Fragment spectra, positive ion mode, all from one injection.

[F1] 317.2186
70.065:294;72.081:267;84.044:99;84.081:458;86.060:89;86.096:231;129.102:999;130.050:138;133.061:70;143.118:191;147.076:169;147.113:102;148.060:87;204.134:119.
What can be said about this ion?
Tentatively isoleucylglycyllysine, CCC(C)C(N)C(=O)NCC(=O)NC(CCCCN)C(=O)O or a related isomer (C14H28N4O4, [M+H]+). Class: Polypeptides. It comes off at 0.7 min.
Chance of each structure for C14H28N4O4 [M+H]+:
  leucylglycyllysine, CC(C)CC(N)C(=O)NCC(=O)NC(CCCCN)C(=O)O, p=0.09
  isoleucylglycyllysine, CCC(C)C(N)C(=O)NCC(=O)NC(CCCCN)C(=O)O, p=0.07
  glycylisoleucyllysine, CCC(C)C(NC(=O)CN)C(=O)NC(CCCCN)C(=O)O, p=0.04
  something else, p=0.80
Peak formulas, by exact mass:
  70.065 C4H8N+
  72.081 C4H10N+
  84.044 C4H6NO+
  84.081 C5H10N+
  86.060 C4H8NO+
  86.096 C5H12N+
  129.102 C6H13N2O+
  130.050 C5H8NO3+
  133.061 C4H9N2O3+
  143.118 C7H15N2O+
  147.076 C5H11N2O3+
  147.113 C6H15N2O2+
  148.060 C5H10NO4+
  204.134 C8H18N3O3+

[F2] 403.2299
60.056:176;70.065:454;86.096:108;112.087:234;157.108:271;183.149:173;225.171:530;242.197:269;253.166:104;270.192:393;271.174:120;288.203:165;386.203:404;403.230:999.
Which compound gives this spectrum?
Tentatively Arg-Ile-Asp, CCC(C)C(NC(=O)C(N)CCCN=C(N)N)C(=O)NC(CC(=O)O)C(=O)O or a related isomer (C16H30N6O6, [M+H]+). Class: Polypeptides. It comes off at 0.8 min.
Chance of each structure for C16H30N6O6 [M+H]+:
  Arg-Ile-Asp, CCC(C)C(NC(=O)C(N)CCCN=C(N)N)C(=O)NC(CC(=O)O)C(=O)O, p=0.10
  Arg-Leu-Asp, CC(C)CC(NC(=O)C(N)CCCN=C(N)N)C(=O)NC(CC(=O)O)C(=O)O, p=0.09
  something else, p=0.81
Peak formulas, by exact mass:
  70.065 C4H8N+
  86.096 C5H12N+
  112.087 C5H10N3+
  157.108 C6H13N4O+
  183.149 C10H19N2O+
  225.171 C11H21N4O+
  242.197 C11H24N5O+
  253.166 C12H21N4O2+
  270.192 C12H24N5O2+
  288.203 C12H26N5O3+
  386.203 C16H28N5O6+ loss of NH3
  403.230 C16H31N6O6+ (precursor)

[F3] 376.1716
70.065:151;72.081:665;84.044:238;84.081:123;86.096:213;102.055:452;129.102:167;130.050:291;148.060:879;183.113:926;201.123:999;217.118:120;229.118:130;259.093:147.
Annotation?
Tentatively Glu-Val-Glu, CC(C)C(NC(=O)C(N)CCC(=O)O)C(=O)NC(CCC(=O)O)C(=O)O or a related isomer (C15H25N3O8, [M+H]+). Class: Polypeptides. It comes off at 0.8 min.
Chance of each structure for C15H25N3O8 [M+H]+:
  Glu-Val-Glu, CC(C)C(NC(=O)C(N)CCC(=O)O)C(=O)NC(CCC(=O)O)C(=O)O, p=0.64
  something else, p=0.36
Peak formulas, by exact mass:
  70.065 C4H8N+
  72.081 C4H10N+
  84.044 C4H6NO+
  84.081 C5H10N+
  86.096 C5H12N+
  102.055 C4H8NO2+
  129.102 C6H13N2O+
  130.050 C5H8NO3+
  148.060 C5H10NO4+
  183.113 C9H15N2O2+
  201.123 C9H17N2O3+
  217.118 C9H17N2O4+
  229.118 C10H17N2O4+
  259.093 C10H15N2O6+

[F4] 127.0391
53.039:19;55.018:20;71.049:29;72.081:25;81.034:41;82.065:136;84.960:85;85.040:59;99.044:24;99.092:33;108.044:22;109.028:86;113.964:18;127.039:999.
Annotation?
Best ion formula, uncertain: C6H7O3+. It comes off at 0.8 min.

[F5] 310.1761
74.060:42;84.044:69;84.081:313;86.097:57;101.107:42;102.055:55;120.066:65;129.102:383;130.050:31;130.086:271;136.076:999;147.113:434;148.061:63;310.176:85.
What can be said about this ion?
Tentatively tyrosyllysine, NCCCCC(NC(=O)C(N)Cc1ccc(O)cc1)C(=O)O or a related isomer (C15H23N3O4, [M+H]+). Class: Carboxylic acids and derivatives. It comes off at 0.9 min.
Chance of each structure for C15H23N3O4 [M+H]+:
  tyrosyllysine, NCCCCC(NC(=O)C(N)Cc1ccc(O)cc1)C(=O)O, p=0.69
  something else, p=0.31
Peak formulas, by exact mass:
  74.060 C3H8NO+
  84.044 C4H6NO+
  84.081 C5H10N+
  86.097 C5H12N+
  101.107 C5H13N2+
  102.055 C4H8NO2+
  120.066 C4H10NO3+
  129.102 C6H13N2O+
  130.086 C6H12NO2+
  136.076 C8H10NO+
  147.113 C6H15N2O2+
  148.061 C5H10NO4+
  310.176 C15H24N3O4+ (precursor)

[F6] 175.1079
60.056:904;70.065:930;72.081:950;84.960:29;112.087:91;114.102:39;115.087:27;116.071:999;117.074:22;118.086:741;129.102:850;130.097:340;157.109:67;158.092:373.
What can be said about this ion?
Tentatively Gly-Val, CC(C)C(NC(=O)CN)C(=O)O or a related isomer (C7H14N2O3, [M+H]+). Class: Carboxylic acids and derivatives. It comes off at 0.9 min.
Chance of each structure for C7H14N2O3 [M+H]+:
  Gly-Val, CC(C)C(NC(=O)CN)C(=O)O, p=0.50
  something else, p=0.50
Peak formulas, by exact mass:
  70.065 C4H8N+
  72.081 C4H10N+
  116.071 C5H10NO2+ loss of C2H5NO
  118.086 C5H12NO2+ loss of C2H3NO
  129.102 C6H13N2O+ loss of CH2O2

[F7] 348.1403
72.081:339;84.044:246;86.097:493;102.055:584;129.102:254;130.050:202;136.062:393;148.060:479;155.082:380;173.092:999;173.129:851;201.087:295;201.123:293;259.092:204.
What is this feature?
Tentatively Glu-Ala-Glu, CC(NC(=O)C(N)CCC(=O)O)C(=O)NC(CCC(=O)O)C(=O)O or a related isomer (C13H21N3O8, [M+H]+). It comes off at 0.9 min.
Chance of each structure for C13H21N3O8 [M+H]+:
  Glu-Ala-Glu, CC(NC(=O)C(N)CCC(=O)O)C(=O)NC(CCC(=O)O)C(=O)O, p=0.26
  Ala-Glu-Glu, CC(N)C(=O)NC(CCC(=O)O)C(=O)NC(CCC(=O)O)C(=O)O, p=0.08
  something else, p=0.66
Peak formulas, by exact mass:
  72.081 C4H10N+
  84.044 C4H6NO+
  86.097 C5H12N+
  102.055 C4H8NO2+
  129.102 C6H13N2O+
  130.050 C5H8NO3+
  148.060 C5H10NO4+
  155.082 C7H11N2O2+
  173.092 C7H13N2O3+
  173.129 C8H17N2O2+
  201.087 C8H13N2O4+
  201.123 C9H17N2O3+
  259.092 C10H15N2O6+ loss of C3H7NO2

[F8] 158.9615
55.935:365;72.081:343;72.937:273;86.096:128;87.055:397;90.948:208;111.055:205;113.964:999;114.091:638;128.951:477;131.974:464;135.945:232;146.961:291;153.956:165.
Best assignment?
Likely inorganic or metal-containing ion. It comes off at 1.0 min.

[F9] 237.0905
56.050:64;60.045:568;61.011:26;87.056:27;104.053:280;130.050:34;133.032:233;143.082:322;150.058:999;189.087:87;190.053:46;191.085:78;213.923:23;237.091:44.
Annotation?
Tentatively Serylmethionine, CSCCC(NC(=O)C(N)CO)C(=O)O or a related isomer (C8H16N2O4S, [M+H]+). Class: Carboxylic acids and derivatives. It comes off at 1.1 min.
Chance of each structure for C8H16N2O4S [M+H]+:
  Serylmethionine, CSCCC(NC(=O)C(N)CO)C(=O)O, p=0.62
  something else, p=0.38
Peak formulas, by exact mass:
  56.050 C3H6N+
  60.045 C2H6NO+
  104.053 C4H10NS+
  133.032 C5H9O2S+
  143.082 C6H11N2O2+ loss of C2H6O2S
  150.058 C5H12NO2S+ loss of C3H5NO2
  189.087 C7H13N2O4+ loss of CH4S
  190.053 C7H12NO3S+ loss of CH5NO
  191.085 C7H15N2O2S+ loss of CH2O2
  237.091 C8H17N2O4S+ (precursor)

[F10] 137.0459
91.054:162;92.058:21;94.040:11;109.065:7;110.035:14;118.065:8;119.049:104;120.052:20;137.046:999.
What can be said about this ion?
Composition C5H5N4O+; not identified further. It comes off at 1.1 min.

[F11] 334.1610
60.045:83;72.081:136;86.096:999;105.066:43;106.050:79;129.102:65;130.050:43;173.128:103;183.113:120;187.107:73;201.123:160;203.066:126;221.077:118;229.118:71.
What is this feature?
Ion C13H24N3O7+, likely [M+H]+ of C13H23N3O7; structure open. Class: Polypeptides. It comes off at 1.1 min.
Chance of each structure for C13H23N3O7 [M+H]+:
  Ile-Ser-Asp, CCC(C)C(N)C(=O)NC(CO)C(=O)NC(CC(=O)O)C(=O)O, p=0.04
  Ile-Asp-Ser, CCC(C)C(N)C(=O)NC(CC(=O)O)C(=O)NC(CO)C(=O)O, p=0.03
  Leu-Ser-Asp, CC(C)CC(N)C(=O)NC(CO)C(=O)NC(CC(=O)O)C(=O)O, p=0.03
  something else, p=0.90
Peak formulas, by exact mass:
  60.045 C2H6NO+
  72.081 C4H10N+
  86.096 C5H12N+
  105.066 C3H9N2O2+
  106.050 C3H8NO3+
  129.102 C6H13N2O+
  130.050 C5H8NO3+
  173.128 C8H17N2O2+
  183.113 C9H15N2O2+
  187.107 C8H15N2O3+
  201.123 C9H17N2O3+
  203.066 C7H11N2O5+
  221.077 C7H13N2O6+
  229.118 C10H17N2O4+

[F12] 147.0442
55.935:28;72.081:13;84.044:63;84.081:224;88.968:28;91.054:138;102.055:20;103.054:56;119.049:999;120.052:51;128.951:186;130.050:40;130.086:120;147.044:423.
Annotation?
Losses from the precursor: CO to 119.049. Small ions: 103.054 C8H7+, 91.054 C7H7+, 84.081 C5H10N+, 84.044 C4H6NO+. It comes off at 1.1 min.

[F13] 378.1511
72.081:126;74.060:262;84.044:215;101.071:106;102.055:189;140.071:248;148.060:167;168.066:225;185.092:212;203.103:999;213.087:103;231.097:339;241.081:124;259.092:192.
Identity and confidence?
Tentatively Thr-Glu-Glu, CC(O)C(N)C(=O)NC(CCC(=O)O)C(=O)NC(CCC(=O)O)C(=O)O or a related isomer (C14H23N3O9, [M+H]+). It comes off at 1.1 min.
Chance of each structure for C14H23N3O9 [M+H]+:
  Thr-Glu-Glu, CC(O)C(N)C(=O)NC(CCC(=O)O)C(=O)NC(CCC(=O)O)C(=O)O, p=0.35
  something else, p=0.65
Peak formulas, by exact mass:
  72.081 C4H10N+
  74.060 C3H8NO+
  84.044 C4H6NO+
  101.071 C4H9N2O+
  102.055 C4H8NO2+
  140.071 C7H10NO2+
  148.060 C5H10NO4+
  168.066 C8H10NO3+
  185.092 C8H13N2O3+
  203.103 C8H15N2O4+
  213.087 C9H13N2O4+
  231.097 C9H15N2O5+
  241.081 C10H13N2O5+
  259.092 C10H15N2O6+

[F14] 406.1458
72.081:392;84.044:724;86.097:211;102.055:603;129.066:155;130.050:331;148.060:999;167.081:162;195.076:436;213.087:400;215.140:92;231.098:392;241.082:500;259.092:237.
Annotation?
Tentatively H-Glu-Glu-Glu-OH, NC(CCC(=O)O)C(=O)NC(CCC(=O)O)C(=O)NC(CCC(=O)O)C(=O)O or a related isomer (C15H23N3O10, [M+H]+). It comes off at 1.2 min.
Chance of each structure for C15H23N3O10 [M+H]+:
  H-Glu-Glu-Glu-OH, NC(CCC(=O)O)C(=O)NC(CCC(=O)O)C(=O)NC(CCC(=O)O)C(=O)O, p=0.68
  something else, p=0.32
Peak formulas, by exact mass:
  72.081 C4H10N+
  84.044 C4H6NO+
  86.097 C5H12N+
  102.055 C4H8NO2+
  129.066 C5H9N2O2+
  130.050 C5H8NO3+
  148.060 C5H10NO4+
  167.081 C8H11N2O2+
  195.076 C9H11N2O3+
  213.087 C9H13N2O4+
  215.140 C10H19N2O3+
  231.098 C9H15N2O5+
  241.082 C10H13N2O5+
  259.092 C10H15N2O6+

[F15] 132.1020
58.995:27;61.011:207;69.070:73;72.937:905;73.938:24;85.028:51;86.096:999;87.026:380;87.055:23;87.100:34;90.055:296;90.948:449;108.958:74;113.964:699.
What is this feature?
Ion C6H14NO2+, likely [M+H]+ of C6H13NO2; structure open. Some main peaks are unassigned, so the spectrum may be mixed. It comes off at 1.2 min.

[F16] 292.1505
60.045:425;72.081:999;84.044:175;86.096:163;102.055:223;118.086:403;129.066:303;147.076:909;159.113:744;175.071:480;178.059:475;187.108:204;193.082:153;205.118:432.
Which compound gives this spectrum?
Tentatively Ser-Ser-Val, CC(C)C(NC(=O)C(CO)NC(=O)C(N)CO)C(=O)O or a related isomer (C11H21N3O6, [M+H]+). It comes off at 1.2 min.
Chance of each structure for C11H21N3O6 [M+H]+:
  Ser-Ser-Val, CC(C)C(NC(=O)C(CO)NC(=O)C(N)CO)C(=O)O, p=0.39
  something else, p=0.61
Peak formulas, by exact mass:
  60.045 C2H6NO+
  72.081 C4H10N+
  84.044 C4H6NO+
  86.096 C5H12N+
  102.055 C4H8NO2+
  118.086 C5H12NO2+
  129.066 C5H9N2O2+
  147.076 C5H11N2O3+
  159.113 C7H15N2O2+
  175.071 C6H11N2O4+
  187.108 C8H15N2O3+
  193.082 C6H13N2O5+ loss of C5H9NO
  205.118 C8H17N2O4+ loss of C3H5NO2

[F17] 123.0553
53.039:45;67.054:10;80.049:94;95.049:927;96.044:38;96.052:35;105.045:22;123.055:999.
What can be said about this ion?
Composition C6H7N2O+; not identified further. It comes off at 1.2 min.

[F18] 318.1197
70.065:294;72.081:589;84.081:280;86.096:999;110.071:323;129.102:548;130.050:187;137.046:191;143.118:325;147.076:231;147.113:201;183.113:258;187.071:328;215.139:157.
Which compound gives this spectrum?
Formula candidates: C14H16N5O4+ (89% of fragment height). Top candidate: [M+H]+ of C14H15N5O4. If C14H16N5O4+: peaks explained: 187.071 C7H11N2O4+, 147.076 C5H11N2O3+, 137.046 C5H5N4O+, 130.050 C5H8NO3+, 110.071 C5H8N3+, 84.081 C5H10N+, 72.081 C4H10N+, 70.065 C4H8N+. It comes off at 1.3 min.

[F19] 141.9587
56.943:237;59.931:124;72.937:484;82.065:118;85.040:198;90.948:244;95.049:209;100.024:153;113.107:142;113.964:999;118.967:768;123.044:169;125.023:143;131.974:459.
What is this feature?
Likely inorganic or metal-containing ion. A better scan would help confirm this. It comes off at 1.3 min.

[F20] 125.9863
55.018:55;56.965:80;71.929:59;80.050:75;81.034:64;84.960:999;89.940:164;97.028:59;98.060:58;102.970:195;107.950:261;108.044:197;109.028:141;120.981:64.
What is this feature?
Probably not a sample metabolite as such: calcium adduct ion, CaC3H4NO2+. It comes off at 1.3 min.

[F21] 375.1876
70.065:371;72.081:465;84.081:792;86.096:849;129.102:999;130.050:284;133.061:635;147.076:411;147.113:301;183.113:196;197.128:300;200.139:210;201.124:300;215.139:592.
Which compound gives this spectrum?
Tentatively Leu-Asn-Glu, CC(C)CC(N)C(=O)NC(CC(N)=O)C(=O)NC(CCC(=O)O)C(=O)O or a related isomer (C15H26N4O7, [M+H]+). Class: Polypeptides. It comes off at 1.3 min.
Peak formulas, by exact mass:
  70.065 C4H8N+
  72.081 C4H10N+
  84.081 C5H10N+
  86.096 C5H12N+
  129.102 C6H13N2O+
  130.050 C5H8NO3+
  133.061 C4H9N2O3+
  147.076 C5H11N2O3+
  147.113 C6H15N2O2+
  183.113 C9H15N2O2+
  197.128 C10H17N2O2+
  200.139 C9H18N3O2+
  201.124 C9H17N2O3+
  215.139 C10H19N2O3+

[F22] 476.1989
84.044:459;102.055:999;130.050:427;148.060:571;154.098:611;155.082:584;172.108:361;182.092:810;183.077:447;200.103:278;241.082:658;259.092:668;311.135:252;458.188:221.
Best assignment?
Best ion formula, uncertain: C18H30N5O10+. This ion alone may not settle the call. It comes off at 1.4 min.
Peak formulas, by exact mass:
  84.044 C4H6NO+
  102.055 C4H8NO2+
  130.050 C5H8NO3+
  148.060 C5H10NO4+
  154.098 C7H12N3O+
  155.082 C7H11N2O2+
  172.108 C7H14N3O2+
  182.092 C8H12N3O2+
  183.077 C8H11N2O3+
  200.103 C8H14N3O3+
  241.082 C10H13N2O5+
  259.092 C10H15N2O6+
  311.135 C13H19N4O5+
  458.188 C18H28N5O9+ loss of H2O

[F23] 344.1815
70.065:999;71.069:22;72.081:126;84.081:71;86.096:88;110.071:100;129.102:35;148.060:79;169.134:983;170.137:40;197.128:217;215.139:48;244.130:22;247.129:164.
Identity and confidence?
[M+H]+ of C15H25N3O6; probably Pro-Val-Glu, CC(C)C(NC(=O)C1CCCN1)C(=O)NC(CCC(=O)O)C(=O)O or a near isomer. It comes off at 1.4 min.
Chance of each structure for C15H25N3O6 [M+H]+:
  Pro-Val-Glu, CC(C)C(NC(=O)C1CCCN1)C(=O)NC(CCC(=O)O)C(=O)O, p=0.71
  something else, p=0.29
Peak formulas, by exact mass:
  70.065 C4H8N+
  72.081 C4H10N+
  84.081 C5H10N+
  86.096 C5H12N+
  110.071 C5H8N3+
  148.060 C5H10NO4+
  169.134 C9H17N2O+
  197.128 C10H17N2O2+
  215.139 C10H19N2O3+
  247.129 C10H19N2O5+ loss of C5H7NO

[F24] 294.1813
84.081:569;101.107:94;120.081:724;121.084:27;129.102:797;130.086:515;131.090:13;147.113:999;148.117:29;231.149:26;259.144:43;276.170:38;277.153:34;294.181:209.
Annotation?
[M+H]+ of C15H23N3O3; probably phenylalanyllysine, NCCCCC(NC(=O)C(N)Cc1ccccc1)C(=O)O or a near isomer. Class: Carboxylic acids and derivatives. It comes off at 1.4 min.
Chance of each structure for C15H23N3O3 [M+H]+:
  phenylalanyllysine, NCCCCC(NC(=O)C(N)Cc1ccccc1)C(=O)O, p=0.73
  Lysylphenylalanine, NCCCCC(N)C(=O)NC(Cc1ccccc1)C(=O)O, p=0.03
  something else, p=0.24
Peak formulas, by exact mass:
  84.081 C5H10N+
  101.107 C5H13N2+
  120.081 C8H10N+
  129.102 C6H13N2O+
  130.086 C6H12NO2+
  147.113 C6H15N2O2+
  259.144 C15H19N2O2+ loss of H2O + NH3
  294.181 C15H24N3O3+ (precursor)

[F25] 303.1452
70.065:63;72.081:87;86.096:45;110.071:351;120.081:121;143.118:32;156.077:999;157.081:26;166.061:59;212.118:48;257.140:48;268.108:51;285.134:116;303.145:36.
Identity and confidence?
Tentatively Phe-his, NC(Cc1ccccc1)C(=O)NC(Cc1cnc[nH]1)C(=O)O or a related isomer (C15H18N4O3, [M+H]+). Class: Carboxylic acids and derivatives. It comes off at 1.4 min.
Chance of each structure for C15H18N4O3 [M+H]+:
  Phe-his, NC(Cc1ccccc1)C(=O)NC(Cc1cnc[nH]1)C(=O)O, p=0.67
  NC(Cc1ccccc1)C(=O)C(c1cnc[nH]1)C(N)C(=O)O, p=0.05
  something else, p=0.28
Peak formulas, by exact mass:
  70.065 C4H8N+
  72.081 C4H10N+
  86.096 C5H12N+
  110.071 C5H8N3+
  120.081 C8H10N+
  156.077 C6H10N3O2+
  166.061 C7H8N3O2+
  212.118 C13H14N3+ loss of C2H5NO3
  257.140 C14H17N4O+ loss of CH2O2
  268.108 C15H14N3O2+ loss of H2O + NH3
  285.134 C15H17N4O2+ loss of H2O
  303.145 C15H19N4O3+ (precursor)

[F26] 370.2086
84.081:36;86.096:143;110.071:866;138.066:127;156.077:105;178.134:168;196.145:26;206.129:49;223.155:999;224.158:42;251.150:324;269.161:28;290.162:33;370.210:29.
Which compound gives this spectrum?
Tentatively CCC(C)C(NC(=O)C(N)Cc1cnc[nH]1)C(=O)NC(C(=O)O)C(C)O or a related isomer (C16H27N5O5, [M+H]+). It comes off at 1.4 min.
Peak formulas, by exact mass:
  86.096 C5H12N+
  110.071 C5H8N3+
  138.066 C6H8N3O+
  156.077 C6H10N3O2+
  178.134 C10H16N3+
  206.129 C11H16N3O+
  223.155 C11H19N4O+
  251.150 C12H19N4O2+
  370.210 C16H28N5O5+ (precursor)

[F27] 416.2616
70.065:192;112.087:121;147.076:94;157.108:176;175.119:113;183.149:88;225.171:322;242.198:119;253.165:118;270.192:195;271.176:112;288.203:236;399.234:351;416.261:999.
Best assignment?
Tentatively Arg-Ile-Gln, CCC(C)C(NC(=O)C(N)CCCN=C(N)N)C(=O)NC(CCC(N)=O)C(=O)O or a related isomer (C17H33N7O5, [M+H]+). Class: Polypeptides. It comes off at 1.5 min.
Chance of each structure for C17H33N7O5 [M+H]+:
  Arg-Ile-Gln, CCC(C)C(NC(=O)C(N)CCCN=C(N)N)C(=O)NC(CCC(N)=O)C(=O)O, p=0.14
  Arg-Leu-Gln, CC(C)CC(NC(=O)C(N)CCCN=C(N)N)C(=O)NC(CCC(N)=O)C(=O)O, p=0.05
  something else, p=0.81
Peak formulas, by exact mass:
  70.065 C4H8N+
  112.087 C5H10N3+
  147.076 C5H11N2O3+
  157.108 C6H13N4O+
  175.119 C6H15N4O2+
  183.149 C10H19N2O+
  225.171 C11H21N4O+
  242.198 C11H24N5O+
  253.165 C12H21N4O2+
  270.192 C12H24N5O2+
  271.176 C12H23N4O3+
  288.203 C12H26N5O3+
  399.234 C17H31N6O5+ loss of NH3
  416.261 C17H34N7O5+ (precursor)

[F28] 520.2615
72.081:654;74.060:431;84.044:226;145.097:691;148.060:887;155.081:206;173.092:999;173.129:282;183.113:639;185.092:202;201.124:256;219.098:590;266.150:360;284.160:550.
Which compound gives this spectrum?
Small ions: 173.129 C8H17N2O2+, 173.092 C7H13N2O3+, 155.081 C7H11N2O2+, 148.060 C5H10NO4+, 145.097 C6H13N2O2+, 84.044 C4H6NO+, 74.060 C3H8NO+, 72.081 C4H10N+. Formula candidates: C21H38N5O10+ (97% of fragment height). It comes off at 1.5 min.

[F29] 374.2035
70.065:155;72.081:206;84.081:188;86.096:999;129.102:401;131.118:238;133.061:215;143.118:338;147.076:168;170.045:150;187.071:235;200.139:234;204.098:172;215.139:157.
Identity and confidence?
Ion C15H28N5O6+, likely [M+H]+ of C15H27N5O6; structure open. It comes off at 1.5 min.
Peak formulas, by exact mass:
  70.065 C4H8N+
  72.081 C4H10N+
  84.081 C5H10N+
  86.096 C5H12N+
  129.102 C6H13N2O+
  131.118 C6H15N2O+
  133.061 C4H9N2O3+
  143.118 C7H15N2O+
  147.076 C5H11N2O3+
  170.045 C7H8NO4+
  187.071 C7H11N2O4+
  200.139 C9H18N3O2+
  204.098 C7H14N3O4+
  215.139 C10H19N2O3+

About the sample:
Source given for the study: Mammalia
MS platform: Q Exactive
Sample: material: in vitro digested food; method: LC-MS/MS, Q Exactive, DDA; extract: 50% methanol
Study: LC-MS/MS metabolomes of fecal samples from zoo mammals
Keywords: Feces
